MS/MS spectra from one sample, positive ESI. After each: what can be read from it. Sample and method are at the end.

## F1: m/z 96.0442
{"peakList": [[50.016, 16, "C4H2+•"], [51.023, 22, "C4H3+"], [52.031, 31], [53.003, 6, "C3HO+"], [53.035, 1], [53.039, 5, "C4H5+"], [55.018, 1], [55.935, 1], [56.965, 7], [65.002, 3, "C4HO+"], [67.054, 3], [79.042, 55, "C5H5N+•"], [80.045, 3], [96.044, 100, "precursor"]]}
Call: Tentatively 1-hydroxypyridin-1-ium, O[n+]1ccccc1 (C5H6NO, [M]+). (p = 0.58). Observed at 1.9 min.
Candidates, with the chance of each: 1-hydroxypyridin-1-ium, O[n+]1ccccc1 as [M]+: 0.58 | N-cyclopenta-2,4-dien-1-ylidenehydroxylamine, ON=C1C=CC=C1 as [M+H]+: 0.07 | other: 0.35

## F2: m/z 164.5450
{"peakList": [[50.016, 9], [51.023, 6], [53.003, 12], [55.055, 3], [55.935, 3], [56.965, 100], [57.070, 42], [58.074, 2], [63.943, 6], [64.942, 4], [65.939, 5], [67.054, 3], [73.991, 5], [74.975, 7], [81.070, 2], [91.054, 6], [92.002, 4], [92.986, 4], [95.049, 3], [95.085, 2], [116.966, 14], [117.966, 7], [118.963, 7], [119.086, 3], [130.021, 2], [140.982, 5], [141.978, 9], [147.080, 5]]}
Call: Unassigned. Observed at 2.7 min.

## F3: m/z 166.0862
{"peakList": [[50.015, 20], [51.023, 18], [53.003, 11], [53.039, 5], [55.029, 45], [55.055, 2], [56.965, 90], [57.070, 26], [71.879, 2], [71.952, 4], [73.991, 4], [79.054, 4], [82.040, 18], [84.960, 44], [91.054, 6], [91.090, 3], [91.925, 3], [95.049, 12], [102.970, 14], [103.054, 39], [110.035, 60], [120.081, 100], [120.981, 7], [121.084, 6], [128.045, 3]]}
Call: [M+H]+ of C9H11NO2, probably Phenylalanine, NC(Cc1ccccc1)C(=O)O. Observed at 3.0 min.

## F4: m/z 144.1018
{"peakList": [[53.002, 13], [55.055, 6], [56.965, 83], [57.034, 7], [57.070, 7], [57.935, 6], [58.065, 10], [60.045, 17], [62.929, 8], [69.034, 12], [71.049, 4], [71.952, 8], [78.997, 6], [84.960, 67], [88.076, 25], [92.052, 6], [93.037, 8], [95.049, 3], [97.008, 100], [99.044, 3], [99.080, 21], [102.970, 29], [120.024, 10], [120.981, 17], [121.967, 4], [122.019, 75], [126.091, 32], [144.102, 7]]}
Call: Ion formula probably C7H14NO2+. The call may need more than this one scan. Much of the strong signal is not assigned to this ion. Observed at 3.4 min.

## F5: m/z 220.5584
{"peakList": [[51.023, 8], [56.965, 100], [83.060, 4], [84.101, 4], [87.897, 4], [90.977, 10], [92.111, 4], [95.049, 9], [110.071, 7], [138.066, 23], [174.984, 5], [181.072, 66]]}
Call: Not annotated. Observed at 3.9 min.

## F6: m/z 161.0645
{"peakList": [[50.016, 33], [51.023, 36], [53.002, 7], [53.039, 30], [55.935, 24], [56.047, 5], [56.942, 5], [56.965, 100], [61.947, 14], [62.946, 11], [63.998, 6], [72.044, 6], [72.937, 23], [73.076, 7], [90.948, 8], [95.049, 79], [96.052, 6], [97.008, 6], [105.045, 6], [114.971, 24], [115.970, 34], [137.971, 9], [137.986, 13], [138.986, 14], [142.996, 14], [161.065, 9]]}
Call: By mass alone: 53.039 C4H5+. Observed at 4.6 min.

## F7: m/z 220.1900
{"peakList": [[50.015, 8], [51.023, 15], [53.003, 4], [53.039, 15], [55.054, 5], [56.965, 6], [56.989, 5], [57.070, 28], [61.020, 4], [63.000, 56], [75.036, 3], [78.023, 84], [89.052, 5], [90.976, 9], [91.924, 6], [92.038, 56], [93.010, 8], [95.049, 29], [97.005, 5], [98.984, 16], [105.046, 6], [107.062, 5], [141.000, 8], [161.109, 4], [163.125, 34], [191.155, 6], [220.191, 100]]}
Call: Tentatively Tributylphosphine oxide, CCCCP(=O)(CCCC)CCCC (C12H27OP, [M+H]+). The selected precursor is its M+1 isotope peak. (p = 0.51). Observed at 11.2 min.

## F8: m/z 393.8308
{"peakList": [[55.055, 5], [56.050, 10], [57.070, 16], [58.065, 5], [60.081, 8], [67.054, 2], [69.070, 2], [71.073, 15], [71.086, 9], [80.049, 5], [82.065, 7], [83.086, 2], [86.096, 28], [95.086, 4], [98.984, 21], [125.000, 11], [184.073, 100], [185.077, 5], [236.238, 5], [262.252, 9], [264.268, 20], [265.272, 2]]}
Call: By mass alone: 86.096 C5H12N+, 82.065 C5H8N+, 71.086 C5H11+, 60.081 C3H10N+, 57.070 C4H9+, 56.050 C3H6N+. Observed at 13.5 min.

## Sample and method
Source: Homo sapiens
Mass spectrometer: Q Exactive
Study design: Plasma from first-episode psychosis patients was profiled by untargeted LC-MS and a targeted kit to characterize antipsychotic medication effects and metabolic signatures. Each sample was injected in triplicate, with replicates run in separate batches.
Material: plasma
Clinical group: first episode psychosis
Dataset: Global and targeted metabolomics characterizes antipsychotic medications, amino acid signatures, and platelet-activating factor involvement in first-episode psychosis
